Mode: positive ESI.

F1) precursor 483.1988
mass_to_charge 147.048, int 40
mass_to_charge 149.066, int 53
mass_to_charge 151.045, int 106
mass_to_charge 251.134, int 185, ion C11H20N2NaO3+
mass_to_charge 252.135, int 118
mass_to_charge 257.100, int 45, ion C11H14N4NaO2+
mass_to_charge 285.077, int 50
mass_to_charge 303.093, int 98, ion C20H12N2Na+ loss of C6H16N2O4
mass_to_charge 481.186, int 121
mass_to_charge 483.198, int 999, ion C26H28N4NaO4+ precursor
Assignment: [2M+Na]+ of C13H14N2O2; best candidate, uncertain: Tetrahydroharman-3-carboxylic acid, CC1NC(C(=O)O)Cc2c1[nH]c1ccccc21. Another ion of the same compound would help confirm this. (p = 0.51). Observed at 2.5 min.

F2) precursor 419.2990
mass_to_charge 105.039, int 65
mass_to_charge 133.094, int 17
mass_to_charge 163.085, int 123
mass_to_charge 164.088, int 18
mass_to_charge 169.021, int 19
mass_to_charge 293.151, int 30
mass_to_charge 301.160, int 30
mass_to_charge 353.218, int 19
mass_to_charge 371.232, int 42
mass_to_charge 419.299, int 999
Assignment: No annotation. Observed at 7.2 min.

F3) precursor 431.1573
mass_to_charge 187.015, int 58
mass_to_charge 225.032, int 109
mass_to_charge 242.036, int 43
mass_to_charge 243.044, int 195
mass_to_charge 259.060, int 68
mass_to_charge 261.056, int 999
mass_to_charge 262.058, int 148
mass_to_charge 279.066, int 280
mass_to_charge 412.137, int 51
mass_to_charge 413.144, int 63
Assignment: Ranked ion formulas (unconfirmed): C20H23N4O7+ 0.48. Observed at 3.5 min.

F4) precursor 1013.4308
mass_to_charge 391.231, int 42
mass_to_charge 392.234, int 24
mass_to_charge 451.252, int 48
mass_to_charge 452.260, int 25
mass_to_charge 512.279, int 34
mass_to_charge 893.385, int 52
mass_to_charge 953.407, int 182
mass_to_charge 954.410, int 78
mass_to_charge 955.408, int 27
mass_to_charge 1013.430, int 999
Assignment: Neutral losses: C2H4O2 to 953.407. Observed at 6.0 min.

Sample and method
Organism: Homo sapiens
Acquired on: maXis
Preparation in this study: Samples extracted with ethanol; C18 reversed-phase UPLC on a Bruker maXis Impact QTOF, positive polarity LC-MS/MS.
Clinical group: healthy late preterm infant
Method: C18 RP-UPLC maXis Impact positive mode
Material: oral cavity swab
